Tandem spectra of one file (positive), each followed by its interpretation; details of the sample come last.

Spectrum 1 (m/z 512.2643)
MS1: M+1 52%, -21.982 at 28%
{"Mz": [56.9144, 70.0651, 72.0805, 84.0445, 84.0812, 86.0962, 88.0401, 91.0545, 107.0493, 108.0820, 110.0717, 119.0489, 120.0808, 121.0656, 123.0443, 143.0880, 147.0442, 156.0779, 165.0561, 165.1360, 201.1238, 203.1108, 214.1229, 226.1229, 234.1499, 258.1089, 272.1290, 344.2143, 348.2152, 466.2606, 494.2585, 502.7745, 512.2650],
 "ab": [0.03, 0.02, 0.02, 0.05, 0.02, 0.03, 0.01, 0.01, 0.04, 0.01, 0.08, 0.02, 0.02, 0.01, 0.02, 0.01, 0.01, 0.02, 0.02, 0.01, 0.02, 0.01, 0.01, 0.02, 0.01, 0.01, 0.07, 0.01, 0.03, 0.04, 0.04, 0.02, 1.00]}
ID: Small ions: 123.0443 C7H7O2+, 120.0808 C8H10N+, 110.0717 C5H8N3+, 107.0493 C7H7O+, 91.0545 C7H7+, 86.0962 C5H12N+, 84.0812 C5H10N+, 84.0445 C4H6NO+, 72.0805 C4H10N+, 70.0651 C4H8N+. Possible markers: 120.0808 (phenylalanine immonium), 110.0717 (histidine immonium), 91.0545 (benzyl or tropylium). Eluted at 8.2 min. Collision energy 32.

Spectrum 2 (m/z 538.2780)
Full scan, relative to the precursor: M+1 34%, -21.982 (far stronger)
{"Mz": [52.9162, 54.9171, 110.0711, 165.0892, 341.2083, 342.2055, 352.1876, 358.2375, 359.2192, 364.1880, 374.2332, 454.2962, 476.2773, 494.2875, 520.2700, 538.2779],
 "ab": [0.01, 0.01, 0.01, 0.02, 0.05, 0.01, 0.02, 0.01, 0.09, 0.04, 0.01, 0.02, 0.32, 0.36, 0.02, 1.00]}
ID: C29H41NNaO7+; most likely C29H41NO7 as [M+Na]+. No structure assigned. This ion alone may not settle the call. Confidence 0.87. Eluted at 8.2 min. Collision energy 32.
Annotated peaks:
  m/z 165.0892 C8H14NaO2+
  m/z 341.2083 C20H30NaO3+ (C9H11NO4 lost)
  m/z 352.1876 C20H27NNaO3+ (C9H14O4 lost)
  m/z 359.2192 C20H32NaO4+ (C9H9NO3 lost)
  m/z 364.1880 C21H27NNaO3+ (C8H14O4 lost)
  m/z 454.2962 C28H40NO4+ (CHNaO3 lost)
  m/z 476.2773 C28H39NNaO4+ (CH2O3 lost)
  m/z 494.2875 C28H41NNaO5+ (CO2 lost)
  m/z 538.2779 precursor

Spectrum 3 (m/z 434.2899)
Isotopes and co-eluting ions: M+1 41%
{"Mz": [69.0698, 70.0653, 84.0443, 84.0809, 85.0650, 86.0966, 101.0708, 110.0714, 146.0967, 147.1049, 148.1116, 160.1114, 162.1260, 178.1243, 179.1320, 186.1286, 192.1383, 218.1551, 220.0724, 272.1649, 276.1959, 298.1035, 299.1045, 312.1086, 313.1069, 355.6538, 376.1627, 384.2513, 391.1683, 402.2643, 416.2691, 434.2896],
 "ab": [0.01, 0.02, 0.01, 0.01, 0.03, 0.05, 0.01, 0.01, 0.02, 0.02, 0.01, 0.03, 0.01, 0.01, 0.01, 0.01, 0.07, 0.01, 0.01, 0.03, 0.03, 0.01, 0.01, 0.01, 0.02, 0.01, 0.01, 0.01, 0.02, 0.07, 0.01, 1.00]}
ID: Ion formula probably C25H40NO5+. Confidence 0.74. Eluted at 8.2 min. Collision energy 32.
Annotated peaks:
  m/z 69.0698 C5H9+
  m/z 70.0653 C4H8N+
  m/z 84.0443 C4H6NO+
  m/z 84.0809 C5H10N+
  m/z 85.0650 C5H9O+
  m/z 86.0966 C5H12N+
  m/z 146.0967 C10H12N+
  m/z 147.1049 C10H13N+•
  m/z 148.1116 C10H14N+
  m/z 160.1114 C11H14N+
  m/z 186.1286 C13H16N+
  m/z 192.1383 C12H18NO+
  m/z 218.1551 C14H20NO+
  m/z 272.1649 C17H22NO2+ (C8H18O3 lost)
  m/z 276.1959 C17H26NO2+ (C8H14O3 lost)
  m/z 402.2643 C24H36NO4+ (CH4O lost)
  m/z 434.2896 precursor

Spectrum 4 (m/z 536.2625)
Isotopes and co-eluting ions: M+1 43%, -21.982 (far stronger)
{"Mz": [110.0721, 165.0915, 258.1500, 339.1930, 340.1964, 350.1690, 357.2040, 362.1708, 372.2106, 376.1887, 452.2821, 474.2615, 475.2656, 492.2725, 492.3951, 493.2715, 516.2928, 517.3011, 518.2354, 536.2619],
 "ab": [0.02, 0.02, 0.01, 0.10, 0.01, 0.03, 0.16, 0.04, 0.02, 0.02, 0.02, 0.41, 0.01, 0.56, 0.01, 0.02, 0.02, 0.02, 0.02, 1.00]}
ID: C29H39NNaO7+; most likely C29H39NO7 as [M+Na]+. No structure assigned. Confidence 0.85. Eluted at 8.2 min. Collision energy 32.
Annotated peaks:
  m/z 339.1930 C20H28NaO3+ (C9H11NO4 lost)
  m/z 357.2040 C20H30NaO4+ (C9H9NO3 lost)
  m/z 474.2615 C28H37NNaO4+ (CH2O3 lost)
  m/z 492.2725 C28H39NNaO5+ (CO2 lost)
  m/z 536.2619 precursor

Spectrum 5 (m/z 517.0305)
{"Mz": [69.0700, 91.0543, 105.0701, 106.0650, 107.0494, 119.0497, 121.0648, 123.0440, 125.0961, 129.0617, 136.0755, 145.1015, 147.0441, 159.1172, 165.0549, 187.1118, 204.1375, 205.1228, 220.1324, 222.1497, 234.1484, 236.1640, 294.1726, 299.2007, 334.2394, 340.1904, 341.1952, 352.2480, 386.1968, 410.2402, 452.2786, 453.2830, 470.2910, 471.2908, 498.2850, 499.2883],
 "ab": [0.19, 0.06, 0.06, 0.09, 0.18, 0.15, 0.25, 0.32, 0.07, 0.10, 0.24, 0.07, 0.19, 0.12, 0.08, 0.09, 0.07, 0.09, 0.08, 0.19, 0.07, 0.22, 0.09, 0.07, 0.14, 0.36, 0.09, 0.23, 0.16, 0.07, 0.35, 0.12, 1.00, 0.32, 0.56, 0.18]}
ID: Small ions: 159.1172 C12H15+, 145.1015 C11H13+, 136.0755 C8H10NO+, 125.0961 C8H13O+, 123.0440 C7H7O2+, 121.0648 C8H9O+, 107.0494 C7H7O+, 106.0650 C7H8N+, 105.0701 C8H9+, 91.0543 C7H7+, 69.0700 C5H9+. Possible markers: 136.0755 (tyrosine immonium). The spectrum may be mixed. Eluted at 8.2 min. Collision energy 32.

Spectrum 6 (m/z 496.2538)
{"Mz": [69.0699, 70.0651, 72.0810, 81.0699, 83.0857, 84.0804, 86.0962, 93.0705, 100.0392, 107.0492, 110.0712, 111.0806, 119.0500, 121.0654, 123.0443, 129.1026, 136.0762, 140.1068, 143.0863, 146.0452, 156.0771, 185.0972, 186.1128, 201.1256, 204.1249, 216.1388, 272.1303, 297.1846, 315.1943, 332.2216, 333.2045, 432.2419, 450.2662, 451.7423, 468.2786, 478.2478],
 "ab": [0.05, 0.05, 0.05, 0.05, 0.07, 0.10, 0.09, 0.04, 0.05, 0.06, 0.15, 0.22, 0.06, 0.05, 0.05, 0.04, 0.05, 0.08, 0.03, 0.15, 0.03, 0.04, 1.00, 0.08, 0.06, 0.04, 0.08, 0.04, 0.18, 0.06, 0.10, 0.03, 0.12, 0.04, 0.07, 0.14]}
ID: Small ions: 146.0452 C5H8NO4+, 140.1068 C8H14NO+, 123.0443 C7H7O2+, 121.0654 C8H9O+, 111.0806 C7H11O+, 110.0712 C5H8N3+, 107.0492 C7H7O+, 86.0962 C5H12N+, 84.0804 C5H10N+, 83.0857 C6H11+, 81.0699 C6H9+, 72.0810 C4H10N+. Possible markers: 110.0712 (histidine immonium). Eluted at 8.2 min. Collision energy 32.

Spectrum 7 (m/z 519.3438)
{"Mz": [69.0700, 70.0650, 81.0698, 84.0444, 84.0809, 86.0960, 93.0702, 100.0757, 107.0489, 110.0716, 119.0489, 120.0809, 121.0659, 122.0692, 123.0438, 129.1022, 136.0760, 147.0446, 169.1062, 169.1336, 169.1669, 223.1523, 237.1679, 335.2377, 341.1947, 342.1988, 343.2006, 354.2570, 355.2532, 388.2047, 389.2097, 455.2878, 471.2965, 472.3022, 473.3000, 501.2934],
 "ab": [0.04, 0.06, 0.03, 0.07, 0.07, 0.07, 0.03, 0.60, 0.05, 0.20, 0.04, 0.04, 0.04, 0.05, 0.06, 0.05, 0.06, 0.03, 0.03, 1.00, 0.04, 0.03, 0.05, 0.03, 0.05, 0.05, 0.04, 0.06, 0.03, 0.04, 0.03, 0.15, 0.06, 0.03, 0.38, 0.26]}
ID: Ion formula probably C29H47N2O6+. Confidence 0.58. The spectrum may be mixed. Eluted at 8.2 min. Collision energy 32.
Annotated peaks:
  m/z 69.0700 C5H9+
  m/z 70.0650 C4H8N+
  m/z 84.0444 C4H6NO+
  m/z 84.0809 C5H10N+
  m/z 86.0960 C5H12N+
  m/z 100.0757 C5H10NO+
  m/z 107.0489 C7H7O+
  m/z 123.0438 C7H7O2+
  m/z 129.1022 C6H13N2O+
  m/z 136.0760 C8H10NO+
  m/z 169.1336 C9H17N2O+
  m/z 343.2006 C20H27N2O3+ (C9H20O3 lost)
  m/z 473.3000 C27H41N2O5+ (C2H6O lost)
Chance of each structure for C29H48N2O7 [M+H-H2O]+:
  C=CC1(C)CC(=O)C2(O)C(C)(O1)C(OC(=O)CCCN1CCN(C)CC1)C(O)C1C(C)(C)CCC(O)C12C: 38%
  something else: 62%

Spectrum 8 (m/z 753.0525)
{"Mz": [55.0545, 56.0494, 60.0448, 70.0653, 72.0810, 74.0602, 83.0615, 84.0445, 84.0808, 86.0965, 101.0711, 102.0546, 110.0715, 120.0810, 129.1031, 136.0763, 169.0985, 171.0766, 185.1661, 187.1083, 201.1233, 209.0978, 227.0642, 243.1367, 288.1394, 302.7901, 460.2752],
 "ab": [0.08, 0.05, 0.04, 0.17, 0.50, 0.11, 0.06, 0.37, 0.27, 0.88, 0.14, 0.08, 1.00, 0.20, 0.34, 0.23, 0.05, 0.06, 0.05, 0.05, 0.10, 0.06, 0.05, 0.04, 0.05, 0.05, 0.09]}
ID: Small ions: 171.0766 C7H11N2O3+, 136.0763 C8H10NO+, 120.0810 C8H10N+, 110.0715 C5H8N3+, 102.0546 C4H8NO2+, 101.0711 C4H9N2O+, 86.0965 C5H12N+, 84.0808 C5H10N+, 84.0445 C4H6NO+, 74.0602 C3H8NO+, 72.0810 C4H10N+, 70.0653 C4H8N+, 56.0494 C3H6N+, 55.0545 C4H7+. Possible markers: 136.0763 (tyrosine immonium), 120.0810 (phenylalanine immonium), 110.0715 (histidine immonium). Eluted at 8.2 min. Collision energy 32.

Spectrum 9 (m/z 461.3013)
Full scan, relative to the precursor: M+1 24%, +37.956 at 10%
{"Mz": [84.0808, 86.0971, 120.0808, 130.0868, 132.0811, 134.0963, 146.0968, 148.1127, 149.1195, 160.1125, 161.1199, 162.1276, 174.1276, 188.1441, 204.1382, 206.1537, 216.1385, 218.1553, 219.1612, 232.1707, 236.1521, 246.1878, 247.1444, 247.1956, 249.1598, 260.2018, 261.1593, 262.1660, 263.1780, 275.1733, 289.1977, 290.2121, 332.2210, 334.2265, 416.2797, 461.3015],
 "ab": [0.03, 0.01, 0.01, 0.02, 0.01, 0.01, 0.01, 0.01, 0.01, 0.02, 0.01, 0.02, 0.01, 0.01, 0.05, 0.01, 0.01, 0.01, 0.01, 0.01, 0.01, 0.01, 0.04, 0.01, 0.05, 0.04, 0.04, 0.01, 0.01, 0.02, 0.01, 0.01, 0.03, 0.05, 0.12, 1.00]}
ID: Ion formula probably C26H41N2O5+. Confidence 0.82. Eluted at 8.2 min. Collision energy 32.
Annotated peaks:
  m/z 84.0808 C5H10N+
  m/z 86.0971 C5H12N+
  m/z 120.0808 C8H10N+
  m/z 130.0868 C6H12NO2+
  m/z 132.0811 C9H10N+
  m/z 134.0963 C9H12N+
  m/z 146.0968 C10H12N+
  m/z 148.1127 C10H14N+
  m/z 149.1195 C10H15N+•
  m/z 160.1125 C11H14N+
  m/z 162.1276 C11H16N+
  m/z 174.1276 C12H16N+
  m/z 188.1441 C13H18N+
  m/z 204.1382 C13H18NO+
  m/z 206.1537 C13H20NO+
  m/z 216.1385 C14H18NO+
  m/z 232.1707 C15H22NO+
  m/z 247.1444 C14H19N2O2+
  m/z 249.1598 C14H21N2O2+
  m/z 260.2018 C17H26NO+
  m/z 261.1593 C15H21N2O2+
  m/z 262.1660 C12H24NO5+ (C14H17N lost)
  m/z 290.2121 C18H28NO2+ (C8H13NO3 lost)
  m/z 332.2210 C20H30NO3+ (C6H11NO2 lost)
  m/z 334.2265 C19H30N2O3+•
  m/z 416.2797 C25H38NO4+ (CH3NO lost)
  m/z 461.3015 precursor

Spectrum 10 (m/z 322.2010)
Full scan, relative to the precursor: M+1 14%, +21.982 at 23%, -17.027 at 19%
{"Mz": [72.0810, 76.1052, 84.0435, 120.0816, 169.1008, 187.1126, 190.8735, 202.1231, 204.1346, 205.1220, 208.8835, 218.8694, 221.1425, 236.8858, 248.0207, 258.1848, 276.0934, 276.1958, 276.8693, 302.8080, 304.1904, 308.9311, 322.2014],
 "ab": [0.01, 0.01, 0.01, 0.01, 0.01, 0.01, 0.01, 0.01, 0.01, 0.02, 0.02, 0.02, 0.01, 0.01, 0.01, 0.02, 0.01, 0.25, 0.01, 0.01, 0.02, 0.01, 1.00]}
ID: C18H28NO4+; most likely C18H27NO4 as [M+H]+. No structure assigned. Confidence 0.88. Eluted at 8.2 min. Collision energy 32.
Annotated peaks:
  m/z 72.0810 C4H10N+
  m/z 169.1008 C13H13+ (C5H15NO4 lost)
  m/z 205.1220 C13H17O2+ (C5H11NO2 lost)
  m/z 258.1848 C17H24NO+ (CH2O2 + H2O lost)
  m/z 276.1958 C17H26NO2+ (CH2O2 lost)
  m/z 304.1904 C18H26NO3+ (H2O lost)
  m/z 322.2014 precursor

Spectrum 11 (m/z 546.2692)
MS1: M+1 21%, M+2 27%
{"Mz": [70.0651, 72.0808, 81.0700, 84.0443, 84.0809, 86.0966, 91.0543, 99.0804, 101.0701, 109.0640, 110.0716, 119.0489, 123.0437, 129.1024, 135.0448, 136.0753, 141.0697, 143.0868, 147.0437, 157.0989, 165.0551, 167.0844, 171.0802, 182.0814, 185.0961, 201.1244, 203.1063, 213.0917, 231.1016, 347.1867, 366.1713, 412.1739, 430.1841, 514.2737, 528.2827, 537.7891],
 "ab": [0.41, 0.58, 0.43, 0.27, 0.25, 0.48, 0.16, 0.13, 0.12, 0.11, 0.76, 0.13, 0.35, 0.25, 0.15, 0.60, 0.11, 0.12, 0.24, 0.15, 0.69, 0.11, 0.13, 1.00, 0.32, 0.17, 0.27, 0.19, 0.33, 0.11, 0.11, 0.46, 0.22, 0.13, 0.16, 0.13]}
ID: Small ions: 141.0697 C11H9+, 129.1024 C6H13N2O+, 110.0716 C5H8N3+, 99.0804 C6H11O+, 91.0543 C7H7+, 86.0966 C5H12N+, 84.0809 C5H10N+, 84.0443 C4H6NO+, 81.0700 C6H9+, 72.0808 C4H10N+, 70.0651 C4H8N+. Possible markers: 110.0716 (histidine immonium), 91.0543 (benzyl or tropylium), 86.0966 (leucine or isoleucine immonium). Candidate ion formulas, none certain: C23H41N5O8P+ 0.18. Eluted at 8.3 min. Collision energy 32.

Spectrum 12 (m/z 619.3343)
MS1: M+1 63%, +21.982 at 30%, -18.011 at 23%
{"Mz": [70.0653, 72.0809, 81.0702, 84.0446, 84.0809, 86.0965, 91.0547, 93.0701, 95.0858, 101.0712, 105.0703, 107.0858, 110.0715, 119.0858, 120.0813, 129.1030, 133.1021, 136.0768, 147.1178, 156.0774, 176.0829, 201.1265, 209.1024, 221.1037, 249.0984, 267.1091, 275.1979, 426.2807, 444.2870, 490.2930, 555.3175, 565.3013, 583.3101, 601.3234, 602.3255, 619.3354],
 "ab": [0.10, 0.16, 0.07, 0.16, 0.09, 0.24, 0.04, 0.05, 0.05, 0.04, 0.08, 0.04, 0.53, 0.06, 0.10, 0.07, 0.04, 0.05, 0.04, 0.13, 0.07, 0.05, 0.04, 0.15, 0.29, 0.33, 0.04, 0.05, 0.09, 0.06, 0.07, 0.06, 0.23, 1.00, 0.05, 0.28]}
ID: Neutral losses: H2O to 601.3234. Candidate ion formulas, none certain: C31H47N4O9+ 0.53. The first would be C31H46N4O9 as [M+H]+. If C31H47N4O9+: main product ions: 601.3234 C31H45N4O8+, 565.3013 C31H41N4O6+, 555.3175 C30H43N4O6+, 444.2870 C25H38N3O4+, 267.1091 C11H15N4O4+, 249.0984 C11H13N4O3+, 221.1037 C10H13N4O2+, 176.0829 C9H10N3O+, 156.0774 C6H10N3O2+, 129.1030 C6H13N2O+, 120.0813 C8H10N+, 119.0858 C9H11+, 110.0715 C5H8N3+, 107.0858 C8H11+, 105.0703 C8H9+, 101.0712 C4H9N2O+, 95.0858 C7H11+, 93.0701 C7H9+, 86.0965 C5H12N+, 84.0809 C5H10N+, 84.0446 C4H6NO+, 81.0702 C6H9+, 72.0809 C4H10N+, 70.0653 C4H8N+. Eluted at 8.3 min. Collision energy 32.

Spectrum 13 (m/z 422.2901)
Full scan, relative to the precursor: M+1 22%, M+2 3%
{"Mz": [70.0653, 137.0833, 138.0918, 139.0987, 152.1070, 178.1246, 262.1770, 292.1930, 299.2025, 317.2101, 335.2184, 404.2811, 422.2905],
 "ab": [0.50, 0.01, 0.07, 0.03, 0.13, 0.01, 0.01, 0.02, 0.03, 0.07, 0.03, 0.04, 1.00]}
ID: Ion formula probably C24H40NO5+. A better scan would help confirm this. Confidence 0.85. Eluted at 8.3 min. Collision energy 32.
Annotated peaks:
  m/z 70.0653 C4H8N+
  m/z 138.0918 C8H12NO+
  m/z 152.1070 C9H14NO+
  m/z 404.2811 C24H38NO4+ (H2O lost)
  m/z 422.2905 precursor

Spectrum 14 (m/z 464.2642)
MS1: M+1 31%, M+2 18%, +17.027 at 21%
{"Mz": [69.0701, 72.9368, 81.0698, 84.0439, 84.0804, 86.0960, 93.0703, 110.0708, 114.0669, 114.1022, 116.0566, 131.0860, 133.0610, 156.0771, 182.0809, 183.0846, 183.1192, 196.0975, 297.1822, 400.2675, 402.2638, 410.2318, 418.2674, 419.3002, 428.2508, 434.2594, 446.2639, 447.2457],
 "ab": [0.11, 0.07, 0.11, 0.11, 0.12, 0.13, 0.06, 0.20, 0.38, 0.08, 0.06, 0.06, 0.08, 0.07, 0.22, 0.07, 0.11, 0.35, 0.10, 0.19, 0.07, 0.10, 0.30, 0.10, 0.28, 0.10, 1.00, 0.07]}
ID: Neutral losses: 3 H2O to 410.2318. Small ions: 156.0771 C6H10N3O2+, 131.0860 C10H11+, 114.1022 C5H12N3+, 110.0708 C5H8N3+, 93.0703 C7H9+, 86.0960 C5H12N+, 84.0804 C5H10N+, 84.0439 C4H6NO+, 81.0698 C6H9+, 69.0701 C5H9+. Possible markers: 110.0708 (histidine immonium). Eluted at 8.3 min. Collision energy 32.

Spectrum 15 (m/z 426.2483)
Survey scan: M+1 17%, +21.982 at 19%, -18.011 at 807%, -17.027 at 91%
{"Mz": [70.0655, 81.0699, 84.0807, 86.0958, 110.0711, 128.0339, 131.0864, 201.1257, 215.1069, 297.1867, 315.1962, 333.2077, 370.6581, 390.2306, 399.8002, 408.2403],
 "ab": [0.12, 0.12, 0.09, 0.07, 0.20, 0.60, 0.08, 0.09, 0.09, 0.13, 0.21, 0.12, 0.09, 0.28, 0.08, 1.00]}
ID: The ion is C22H36NO7+. A better scan would help confirm this. Eluted at 8.3 min. Collision energy 32.

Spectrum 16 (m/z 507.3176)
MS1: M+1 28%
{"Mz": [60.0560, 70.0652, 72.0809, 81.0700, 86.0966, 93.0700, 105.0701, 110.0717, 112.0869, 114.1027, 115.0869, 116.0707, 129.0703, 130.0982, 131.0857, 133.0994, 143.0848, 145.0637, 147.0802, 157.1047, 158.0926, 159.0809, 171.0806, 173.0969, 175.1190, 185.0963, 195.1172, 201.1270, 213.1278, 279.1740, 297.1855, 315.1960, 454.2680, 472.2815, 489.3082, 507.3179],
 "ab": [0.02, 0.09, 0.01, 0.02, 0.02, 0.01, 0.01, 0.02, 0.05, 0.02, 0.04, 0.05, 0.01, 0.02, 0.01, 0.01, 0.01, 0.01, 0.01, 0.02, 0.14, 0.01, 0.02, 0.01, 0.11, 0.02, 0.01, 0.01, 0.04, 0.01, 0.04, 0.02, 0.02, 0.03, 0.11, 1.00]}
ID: C26H43N4O6+; most likely C26H42N4O6 as [M+H]+. No structure assigned. Confidence 0.81. Eluted at 8.3 min. Collision energy 32.
Annotated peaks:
  m/z 70.0652 C4H8N+
  m/z 72.0809 C4H10N+
  m/z 81.0700 C6H9+
  m/z 86.0966 C5H12N+
  m/z 93.0700 C7H9+
  m/z 105.0701 C8H9+
  m/z 110.0717 C5H8N3+
  m/z 112.0869 C5H10N3+
  m/z 114.1027 C5H12N3+
  m/z 115.0869 C5H11N2O+
  m/z 116.0707 C5H10NO2+
  m/z 129.0703 C10H9+
  m/z 130.0982 C5H12N3O+
  m/z 131.0857 C10H11+
  m/z 143.0848 C11H11+
  m/z 145.0637 C8H7N3+•
  m/z 147.0802 C10H11O+
  m/z 158.0926 C6H12N3O2+
  m/z 159.0809 C11H11O+
  m/z 171.0806 C12H11O+
  m/z 173.0969 C12H13O+
  m/z 175.1190 C6H15N4O2+
  m/z 185.0963 C13H13O+
  m/z 195.1172 C15H15+
  m/z 201.1270 C14H17O+
  m/z 213.1278 C15H17O+
  m/z 297.1855 C20H25O2+
  m/z 315.1960 C20H27O3+ (C6H16N4O3 lost)
  m/z 472.2815 C26H38N3O5+ (H2O + NH3 lost)
  m/z 489.3082 C26H41N4O5+ (H2O lost)
  m/z 507.3179 precursor

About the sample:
Species: Homo sapiens
MS platform: Thermo Q Exactive HF-X Orbitrap
Study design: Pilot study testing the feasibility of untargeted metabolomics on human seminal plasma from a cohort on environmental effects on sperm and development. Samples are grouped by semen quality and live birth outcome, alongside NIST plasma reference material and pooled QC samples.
Sample metadata: material: seminal plasma; birth outcome: Not-live birth; clinical group: low semen quality; seminal quality: LSQ
Study: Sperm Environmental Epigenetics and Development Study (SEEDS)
